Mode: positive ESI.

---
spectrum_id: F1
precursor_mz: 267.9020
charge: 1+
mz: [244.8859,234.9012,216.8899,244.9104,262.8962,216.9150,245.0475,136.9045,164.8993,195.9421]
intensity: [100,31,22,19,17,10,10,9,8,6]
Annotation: Reads as inorganic or metal-containing ion. RT = 1.8 min

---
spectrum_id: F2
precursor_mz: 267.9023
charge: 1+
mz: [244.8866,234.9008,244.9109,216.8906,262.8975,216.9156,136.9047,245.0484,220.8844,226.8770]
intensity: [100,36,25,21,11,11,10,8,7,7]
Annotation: Reads as inorganic or metal-containing ion. RT = 1.5 min

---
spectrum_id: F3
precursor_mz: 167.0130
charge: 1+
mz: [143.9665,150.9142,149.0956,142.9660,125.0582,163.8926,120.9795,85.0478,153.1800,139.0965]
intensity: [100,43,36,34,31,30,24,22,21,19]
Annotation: Reads as inorganic or metal-containing ion. RT = 1.5 min

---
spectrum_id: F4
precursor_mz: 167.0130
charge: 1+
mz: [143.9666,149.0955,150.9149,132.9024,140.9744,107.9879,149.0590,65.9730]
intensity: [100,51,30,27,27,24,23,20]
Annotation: Reads as inorganic or metal-containing ion. RT = 1.6 min

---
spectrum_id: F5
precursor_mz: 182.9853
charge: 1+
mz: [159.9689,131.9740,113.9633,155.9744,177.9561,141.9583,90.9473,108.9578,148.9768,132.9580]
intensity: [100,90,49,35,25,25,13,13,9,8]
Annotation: Reads as inorganic or metal-containing ion. RT = 1.8 min

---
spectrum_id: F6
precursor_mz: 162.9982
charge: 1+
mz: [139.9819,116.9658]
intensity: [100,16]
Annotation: Reads as inorganic or metal-containing ion. RT = 1.7 min

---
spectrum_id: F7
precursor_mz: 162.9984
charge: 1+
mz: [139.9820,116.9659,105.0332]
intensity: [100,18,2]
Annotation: Reads as inorganic or metal-containing ion. RT = 1.5 min

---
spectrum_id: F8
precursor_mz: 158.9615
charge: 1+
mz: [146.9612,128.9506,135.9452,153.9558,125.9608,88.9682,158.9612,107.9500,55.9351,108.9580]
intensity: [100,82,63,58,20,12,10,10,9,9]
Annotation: Reads as inorganic or metal-containing ion. RT = 1.5 min

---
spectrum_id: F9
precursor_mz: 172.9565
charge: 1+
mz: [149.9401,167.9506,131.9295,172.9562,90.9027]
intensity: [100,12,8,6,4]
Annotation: Reads as inorganic or metal-containing ion. RT = 1.6 min

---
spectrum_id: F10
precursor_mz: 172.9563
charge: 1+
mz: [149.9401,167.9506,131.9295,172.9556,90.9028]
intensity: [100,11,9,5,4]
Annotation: Reads as inorganic or metal-containing ion. RT = 1.7 min

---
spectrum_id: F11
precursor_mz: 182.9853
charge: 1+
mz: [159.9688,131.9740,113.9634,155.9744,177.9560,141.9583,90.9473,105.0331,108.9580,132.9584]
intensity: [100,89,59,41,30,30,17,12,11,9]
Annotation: Reads as inorganic or metal-containing ion. RT = 1.6 min

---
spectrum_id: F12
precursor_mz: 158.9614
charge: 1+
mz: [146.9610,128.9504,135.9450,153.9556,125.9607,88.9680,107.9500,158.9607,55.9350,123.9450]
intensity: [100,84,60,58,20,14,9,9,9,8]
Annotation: Reads as inorganic or metal-containing ion. RT = 1.7 min

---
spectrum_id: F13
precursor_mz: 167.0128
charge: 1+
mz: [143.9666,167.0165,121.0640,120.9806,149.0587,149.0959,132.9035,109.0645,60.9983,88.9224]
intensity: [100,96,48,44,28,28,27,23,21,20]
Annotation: Reads as inorganic or metal-containing ion. This scan alone may not settle the call. RT = 1.7 min

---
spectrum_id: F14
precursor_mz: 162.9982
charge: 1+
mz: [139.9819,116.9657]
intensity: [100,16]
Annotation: Reads as inorganic or metal-containing ion. RT = 1.7 min

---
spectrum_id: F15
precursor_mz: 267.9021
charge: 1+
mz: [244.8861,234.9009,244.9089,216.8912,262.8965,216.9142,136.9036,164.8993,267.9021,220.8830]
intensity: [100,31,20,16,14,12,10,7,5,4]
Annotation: Reads as inorganic or metal-containing ion. RT = 1.7 min

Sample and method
Instrument: LTQ Orbitrap Elite
Run details: run type: blank; method: LC-MS/MS positive mode, LTQ Orbitrap Elite
Data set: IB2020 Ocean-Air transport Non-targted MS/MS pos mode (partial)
